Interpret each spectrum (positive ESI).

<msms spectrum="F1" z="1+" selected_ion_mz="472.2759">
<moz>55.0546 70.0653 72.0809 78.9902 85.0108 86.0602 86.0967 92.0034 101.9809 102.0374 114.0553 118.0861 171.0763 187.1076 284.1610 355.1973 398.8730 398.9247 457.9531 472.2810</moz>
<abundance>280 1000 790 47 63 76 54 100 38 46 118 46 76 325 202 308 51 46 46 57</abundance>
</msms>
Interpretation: By mass alone: 171.0763 C7H11N2O3+, 114.0553 C5H8NO2+, 86.0967 C5H12N+, 86.0602 C4H8NO+, 72.0809 C4H10N+, 70.0653 C4H8N+, 55.0546 C4H7+. Often a marker: 70.0653 (proline immonium); isomers are possible. No confident formula. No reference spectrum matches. Retention time: 1.8 min. CE 53.

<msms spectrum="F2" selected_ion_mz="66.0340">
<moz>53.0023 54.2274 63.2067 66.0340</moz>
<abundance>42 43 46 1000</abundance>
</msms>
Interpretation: Ion formula probably C4H4N+. This ion alone may not settle the call. Retention time: 0.7 min. CE 53.

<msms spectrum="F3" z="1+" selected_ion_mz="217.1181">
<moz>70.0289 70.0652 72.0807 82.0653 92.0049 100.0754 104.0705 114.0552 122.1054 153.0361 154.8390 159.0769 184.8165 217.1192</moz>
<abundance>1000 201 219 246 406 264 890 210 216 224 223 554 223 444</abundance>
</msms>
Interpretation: Ion formula probably C9H17N2O4+. Retention time: 1.3 min. CE 53.
Fragment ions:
  217.1192 C9H17N2O4+ precursor
  159.0769 C6H11N2O3+ loss of C3H6O
  114.0552 C5H8NO2+ loss of C4H9NO2
  104.0705 C4H10NO2+ loss of C5H7NO2
  100.0754 C5H10NO+ loss of C4H7NO3
  82.0653 C5H8N+ loss of C4H9NO4
  72.0807 C4H10N+ loss of C5H7NO4
  70.0652 C4H8N+ loss of C5H9NO4
  70.0289 C3H4NO+ loss of C6H13NO3

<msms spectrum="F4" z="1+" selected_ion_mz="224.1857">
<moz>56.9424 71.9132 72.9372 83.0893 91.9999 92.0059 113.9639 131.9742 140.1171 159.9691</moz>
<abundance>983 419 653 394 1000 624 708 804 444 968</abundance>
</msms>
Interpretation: Composition C10H26NO4+; not identified further. A better scan would help confirm this. Some main peaks are unassigned, so the spectrum may be mixed. The spectrum may be mixed. Retention time: 1.0 min. CE 53.

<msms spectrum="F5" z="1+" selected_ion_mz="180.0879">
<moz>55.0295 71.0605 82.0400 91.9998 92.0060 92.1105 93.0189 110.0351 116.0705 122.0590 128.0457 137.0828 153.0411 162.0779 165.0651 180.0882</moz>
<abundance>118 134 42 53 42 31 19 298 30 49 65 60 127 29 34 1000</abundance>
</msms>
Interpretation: [M+H]+ of C7H9N5O; best candidate, uncertain: CN(C)c1nc2nc[nH]c2c(=O)[nH]1. Likely class: Imidazopyrimidines. Retention time: 2.5 min. CE 53.
Candidates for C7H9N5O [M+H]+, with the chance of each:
  CN(C)c1nc2nc[nH]c2c(=O)[nH]1: 62%
  other: 38%
Fragment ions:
  180.0882 C7H10N5O+ precursor
  165.0651 C6H7N5O+•
  162.0779 C7H8N5+ loss of H2O
  137.0828 C6H9N4+ loss of HNCO
  122.0590 C5H6N4+•
  110.0351 C4H4N3O+ loss of C3H6N2
  91.9998 C4N2O+•
  82.0400 C3H4N3+ loss of C4H6N2O
  71.0605 C3H7N2+ loss of C4H3N3O
  55.0295 C2H3N2+ loss of C5H7N3O

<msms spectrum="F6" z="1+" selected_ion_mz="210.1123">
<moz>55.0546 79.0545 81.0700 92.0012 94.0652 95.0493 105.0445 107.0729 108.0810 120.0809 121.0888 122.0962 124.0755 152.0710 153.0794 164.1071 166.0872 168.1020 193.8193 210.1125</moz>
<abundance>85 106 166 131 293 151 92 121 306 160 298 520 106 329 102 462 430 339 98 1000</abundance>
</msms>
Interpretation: Ion C11H16NO3+, likely [M+H]+ of C11H15NO3; structure open. Likely class: Carboxylic acids and derivatives. Retention time: 1.3 min. CE 53.
Fragment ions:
  210.1125 C11H16NO3+ precursor
  168.1020 C9H14NO2+ loss of C2H2O
  166.0872 C9H12NO2+ loss of C2H4O
  164.1071 C10H14NO+ loss of CH2O2
  153.0794 C8H11NO2+•
  152.0710 C8H10NO2+ loss of C3H6O
  124.0755 C7H10NO+ loss of C4H6O2
  122.0962 C8H12N+ loss of C3H4O3
  121.0888 C8H11N+•
  120.0809 C8H10N+ loss of C3H6O3
  108.0810 C7H10N+ loss of C4H6O3
  107.0729 C7H9N+•
  95.0493 C6H7O+ loss of C5H9NO2
  94.0652 C6H8N+ loss of C5H8O3
  81.0700 C6H9+ loss of C5H7NO3
  79.0545 C6H7+ loss of C5H9NO3
  55.0546 C4H7+ loss of C7H9NO3

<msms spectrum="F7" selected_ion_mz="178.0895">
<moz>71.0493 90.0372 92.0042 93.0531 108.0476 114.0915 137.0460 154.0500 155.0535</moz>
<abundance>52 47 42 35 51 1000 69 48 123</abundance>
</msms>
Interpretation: Ion C7H16NO2S+, likely [M+H]+ of C7H15NO2S; structure open. Retention time: 1.8 min. CE 53.
Fragment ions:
  114.0915 C6H12NO+ loss of CH4OS
  108.0476 C3H10NOS+ loss of C4H6O
  90.0372 C3H8NS+ loss of C4H8O2
  71.0493 C4H7O+ loss of C3H9NOS

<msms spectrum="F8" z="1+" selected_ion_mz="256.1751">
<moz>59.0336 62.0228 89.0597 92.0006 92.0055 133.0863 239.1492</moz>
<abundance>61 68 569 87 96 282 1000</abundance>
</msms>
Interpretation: [M+NH4]+ of C10H22O6, probably pentaethylene glycol, OCCOCCOCCOCCOCCO. Likely class: Organooxygen compounds. Retention time: 1.5 min. CE 53.
Candidates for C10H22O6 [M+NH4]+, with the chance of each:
  pentaethylene glycol, OCCOCCOCCOCCOCCO: 88%
  other: 12%
Fragment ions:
  239.1492 C10H23O6+ loss of NH3
  133.0863 C6H13O3+ (*CCOCCOCCO)
  89.0597 C4H9O2+ (*CCOCCO)

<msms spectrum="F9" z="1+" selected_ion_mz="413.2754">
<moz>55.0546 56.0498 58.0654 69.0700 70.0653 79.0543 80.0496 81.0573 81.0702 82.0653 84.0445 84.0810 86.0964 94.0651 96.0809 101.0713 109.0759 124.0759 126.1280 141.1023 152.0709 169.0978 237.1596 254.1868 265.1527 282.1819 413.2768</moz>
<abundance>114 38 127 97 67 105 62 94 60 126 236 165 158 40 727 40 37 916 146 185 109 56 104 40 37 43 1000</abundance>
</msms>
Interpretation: Candidate ion formulas, none certain: C20H37N4O5+ (score 0.76, explains 100%). Top candidate: [M+H]+ of C20H36N4O5. Under C20H37N4O5+: assigned ions: 282.1819 C14H24N3O3+, 254.1868 C13H24N3O2+, 237.1596 C13H21N2O2+, 169.0978 C8H13N2O2+, 152.0709 C8H10NO2+, 141.1023 C7H13N2O+, 126.1280 C8H16N+, 124.0759 C7H10NO+, 101.0713 C4H9N2O+, 96.0809 C6H10N+, 94.0651 C6H8N+, 86.0964 C5H12N+, 84.0810 C5H10N+, 84.0445 C4H6NO+, 82.0653 C5H8N+, 81.0702 C6H9+, 80.0496 C5H6N+, 79.0543 C6H7+, 70.0653 C4H8N+, 69.0700 C5H9+, 58.0654 C3H8N+, 56.0498 C3H6N+, 55.0546 C4H7+. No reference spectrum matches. Retention time: 2.3 min. CE 53.

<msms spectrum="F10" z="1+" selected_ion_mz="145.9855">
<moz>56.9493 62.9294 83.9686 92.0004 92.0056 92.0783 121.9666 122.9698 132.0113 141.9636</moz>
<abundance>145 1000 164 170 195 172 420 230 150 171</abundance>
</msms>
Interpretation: Likely inorganic or metal-containing ion. Retention time: 0.7 min. CE 53.

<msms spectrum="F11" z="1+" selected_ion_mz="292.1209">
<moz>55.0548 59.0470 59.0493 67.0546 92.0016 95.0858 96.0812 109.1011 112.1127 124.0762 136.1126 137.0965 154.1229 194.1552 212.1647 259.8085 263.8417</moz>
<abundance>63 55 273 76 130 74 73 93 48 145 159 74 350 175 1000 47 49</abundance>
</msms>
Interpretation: Mass differences fit SO3 to 212.1647. Candidate ion formulas, none certain: C12H22NO5S+ (score 0.62, explains 73%). Top candidate: [M+H]+ of C12H21NO5S. Under C12H22NO5S+: main product ions: 212.1647 C12H22NO2+, 154.1229 C9H16NO+, 137.0965 C9H13O+, 136.1126 C9H14N+, 124.0762 C7H10NO+, 112.1127 C7H14N+, 109.1011 C8H13+, 96.0812 C6H10N+, 95.0858 C7H11+, 67.0546 C5H7+, 59.0493 C3H7O+, 55.0548 C4H7+. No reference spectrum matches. Retention time: 2.6 min. CE 53.

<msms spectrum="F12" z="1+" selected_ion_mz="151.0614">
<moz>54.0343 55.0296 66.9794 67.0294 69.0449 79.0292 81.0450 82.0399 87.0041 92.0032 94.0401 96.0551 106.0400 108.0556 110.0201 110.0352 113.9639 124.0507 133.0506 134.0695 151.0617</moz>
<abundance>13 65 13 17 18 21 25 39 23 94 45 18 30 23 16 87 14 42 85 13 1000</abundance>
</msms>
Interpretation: Composition C6H7N4O+; not identified further. Likely class: Imidazopyrimidines. Retention time: 1.8 min. CE 53.
Fragment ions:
  151.0617 C6H7N4O+ precursor
  133.0506 C6H5N4+ loss of H2O
  124.0507 C5H6N3O+ loss of HCN
  110.0352 C4H4N3O+ loss of C2H3N
  108.0556 C5H6N3+ loss of HNCO
  106.0400 C5H4N3+ loss of CH3NO
  96.0551 C4H6N3+ loss of C2HNO
  94.0401 C4H4N3+ loss of C2H3NO
  82.0399 C3H4N3+ loss of C3H3NO
  81.0450 C4H5N2+ loss of C2H2N2O
  79.0292 C4H3N2+ loss of C2H4N2O
  69.0449 C3H5N2+ loss of C3H2N2O
  67.0294 C3H3N2+ loss of C3H4N2O
  55.0296 C2H3N2+ loss of C4H4N2O
  54.0343 C3H4N+ loss of C3H3N3O

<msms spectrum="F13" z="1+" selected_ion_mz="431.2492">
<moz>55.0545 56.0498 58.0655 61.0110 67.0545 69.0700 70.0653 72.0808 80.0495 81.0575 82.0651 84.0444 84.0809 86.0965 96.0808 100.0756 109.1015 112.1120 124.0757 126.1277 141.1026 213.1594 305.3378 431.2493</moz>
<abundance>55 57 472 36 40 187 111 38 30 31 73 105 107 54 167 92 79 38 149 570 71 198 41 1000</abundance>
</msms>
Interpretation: By mass alone: 141.1026 C7H13N2O+, 126.1277 C8H16N+, 124.0757 C7H10NO+, 112.1120 C7H14N+, 109.1015 C8H13+, 100.0756 C5H10NO+, 96.0808 C6H10N+, 86.0965 C5H12N+, 84.0809 C5H10N+, 84.0444 C4H6NO+, 82.0651 C5H8N+, 80.0495 C5H6N+, 72.0808 C4H10N+, 70.0653 C4H8N+, 69.0700 C5H9+, 67.0545 C5H7+, 58.0655 C3H8N+, 56.0498 C3H6N+, 55.0545 C4H7+. Often a marker: 84.0809 (lysine or pipecolate immonium), 84.0444 (glutamate or glutamine fragment), 70.0653 (proline immonium); isomers are possible. Candidate ion formulas, none certain: C19H35N4O7+ (score 0.12, explains 97%). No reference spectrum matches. Retention time: 2.6 min. CE 53.

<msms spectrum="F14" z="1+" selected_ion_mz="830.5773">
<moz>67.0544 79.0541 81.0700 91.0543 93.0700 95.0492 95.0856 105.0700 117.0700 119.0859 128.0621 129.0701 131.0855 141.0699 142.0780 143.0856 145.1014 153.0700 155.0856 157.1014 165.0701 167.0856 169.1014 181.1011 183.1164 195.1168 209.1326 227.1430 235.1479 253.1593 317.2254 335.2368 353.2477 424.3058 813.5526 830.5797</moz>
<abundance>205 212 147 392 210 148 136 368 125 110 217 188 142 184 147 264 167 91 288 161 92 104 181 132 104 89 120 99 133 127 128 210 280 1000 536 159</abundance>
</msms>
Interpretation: Ion formula probably C48H80NO10+. Retention time: 1.5 min. CE 53.
Fragment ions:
  830.5797 C48H80NO10+ precursor
  813.5526 C48H77O10+ loss of NH3
  424.3058 C24H42NO5+
  353.2477 C24H33O2+
  335.2368 C24H31O+
  253.1593 C18H21O+
  235.1479 C18H19+
  227.1430 C16H19O+
  209.1326 C16H17+
  195.1168 C15H15+
  183.1164 C14H15+
  181.1011 C14H13+
  169.1014 C13H13+
  167.0856 C13H11+
  165.0701 C13H9+
  157.1014 C12H13+
  155.0856 C12H11+
  153.0700 C12H9+
  145.1014 C11H13+
  143.0856 C11H11+
  142.0780 C11H10+•
  141.0699 C11H9+
  131.0855 C10H11+
  129.0701 C10H9+
  128.0621 C10H8+•
  119.0859 C9H11+
  117.0700 C9H9+
  105.0700 C8H9+
  95.0856 C7H11+
  95.0492 C6H7O+
  93.0700 C7H9+
  91.0543 C7H7+
  81.0700 C6H9+
  79.0541 C6H7+
  67.0544 C5H7+

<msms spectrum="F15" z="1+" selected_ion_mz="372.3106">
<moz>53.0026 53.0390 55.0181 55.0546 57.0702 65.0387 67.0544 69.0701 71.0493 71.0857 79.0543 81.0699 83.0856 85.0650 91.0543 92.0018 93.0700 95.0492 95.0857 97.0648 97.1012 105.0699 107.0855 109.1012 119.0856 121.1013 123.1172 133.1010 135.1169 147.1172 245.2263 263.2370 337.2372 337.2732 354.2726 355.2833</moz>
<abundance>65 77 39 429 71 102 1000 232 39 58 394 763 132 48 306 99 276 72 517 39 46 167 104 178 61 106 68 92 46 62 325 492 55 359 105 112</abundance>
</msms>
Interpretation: A weak lead: MG 18:2, C21H38O4, [M+NH4]+. Retention time: 0.9 min. CE 53.
Fragment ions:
  337.2732 C21H37O3+ loss of H2O + NH3
  263.2370 C18H31O+ loss of C3H11NO3
  245.2263 C18H29+ loss of C3H13NO4
  147.1172 C11H15+
  135.1169 C10H15+
  133.1010 C10H13+
  123.1172 C9H15+
  121.1013 C9H13+
  119.0856 C9H11+
  109.1012 C8H13+
  107.0855 C8H11+
  105.0699 C8H9+
  97.1012 C7H13+
  95.0857 C7H11+
  95.0492 C6H7O+
  93.0700 C7H9+
  91.0543 C7H7+
  85.0650 C5H9O+
  83.0856 C6H11+
  81.0699 C6H9+
  79.0543 C6H7+
  71.0857 C5H11+
  69.0701 C5H9+
  67.0544 C5H7+
  65.0387 C5H5+
  57.0702 C4H9+
  55.0546 C4H7+
  53.0390 C4H5+
  53.0026 C3HO+

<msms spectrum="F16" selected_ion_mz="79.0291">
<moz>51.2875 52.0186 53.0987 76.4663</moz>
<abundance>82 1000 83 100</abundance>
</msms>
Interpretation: Ion C4H3N2+, likely [M+H]+ of C4H2N2; structure open. A better scan would help confirm this. Retention time: 1.4 min. CE 53.
Fragment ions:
  52.0186 C3H2N+ loss of HCN

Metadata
Sample origin: Mus musculus
Acquired on: Thermo Q Exactive Orbitrap
Preparation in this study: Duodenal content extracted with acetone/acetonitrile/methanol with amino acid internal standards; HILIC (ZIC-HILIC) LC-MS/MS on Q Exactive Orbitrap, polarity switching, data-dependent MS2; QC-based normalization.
This injection: treatment: vehicle (saline); material: duodenum intestinal content; time: 4 h after injection; chromatography: HILIC; Merck SeQuant ZIC-HILIC (150 x 2.1 mm, 5 µm); sample source: Intestinal content
Project: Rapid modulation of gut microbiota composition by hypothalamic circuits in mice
